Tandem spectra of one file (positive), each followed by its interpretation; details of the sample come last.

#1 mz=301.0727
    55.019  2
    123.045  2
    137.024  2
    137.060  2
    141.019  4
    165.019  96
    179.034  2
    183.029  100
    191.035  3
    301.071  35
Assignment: Candidate ion formulas, none certain: C11H18NaO6S+ (score 0.08, explains 89%). tR 7.4 min.

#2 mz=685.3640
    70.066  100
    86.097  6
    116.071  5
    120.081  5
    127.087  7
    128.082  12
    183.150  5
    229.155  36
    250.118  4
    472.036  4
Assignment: By mass alone: 128.082 C5H10N3O+, 127.087 C6H11N2O+, 86.097 C5H12N+, 70.066 C4H8N+. tR 5.7 min.

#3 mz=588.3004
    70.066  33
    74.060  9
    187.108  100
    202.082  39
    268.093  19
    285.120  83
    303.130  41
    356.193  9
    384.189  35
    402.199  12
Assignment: C24H42N7O10+; most likely C24H41N7O10 as [M+H]+. No structure assigned. Likely class: Carboxylic acids and derivatives. A better scan would help confirm this. (p = 0.92). tR 1.2 min.
Fragment ions: 402.199 C16H28N5O7+; 384.189 C16H26N5O6+; 356.193 C15H26N5O5+; 303.130 C11H19N4O6+; 285.120 C11H17N4O5+; 268.093 C11H14N3O5+; 202.082 C7H12N3O4+; 187.108 C8H15N2O3+; 74.060 C3H8NO+; 70.066 C4H8N+

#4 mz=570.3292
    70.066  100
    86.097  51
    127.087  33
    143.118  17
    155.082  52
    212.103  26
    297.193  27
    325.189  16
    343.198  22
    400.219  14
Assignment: [2M+NH4]+ of C15H20N2O3; probably Cyclo(Tyr-Leu), CC(C)CC1NC(=O)C(Cc2ccc(O)cc2)NC1=O or a near isomer. This ion alone may not settle the call. (p = 0.84). tR 4.2 min.
Fragment ions: 400.219 C17H30N5O6+; 343.198 C15H27N4O5+; 325.189 C17H27NO5+•; 297.193 C14H25N4O3+; 212.103 C9H14N3O3+; 155.082 C7H11N2O2+; 143.118 C7H15N2O+; 127.087 C6H11N2O+; 86.097 C5H12N+; 70.066 C4H8N+

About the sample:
Organism: Slackia equolifaciens
Acquired on: Q Exactive
Preparation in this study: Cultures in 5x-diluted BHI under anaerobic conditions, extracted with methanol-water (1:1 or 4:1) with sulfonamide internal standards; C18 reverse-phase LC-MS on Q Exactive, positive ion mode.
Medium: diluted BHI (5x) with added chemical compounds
Extract: methanol-water (4:1)
Method: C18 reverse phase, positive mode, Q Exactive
Time: 120 h
Setting: anaerobic culture
Project: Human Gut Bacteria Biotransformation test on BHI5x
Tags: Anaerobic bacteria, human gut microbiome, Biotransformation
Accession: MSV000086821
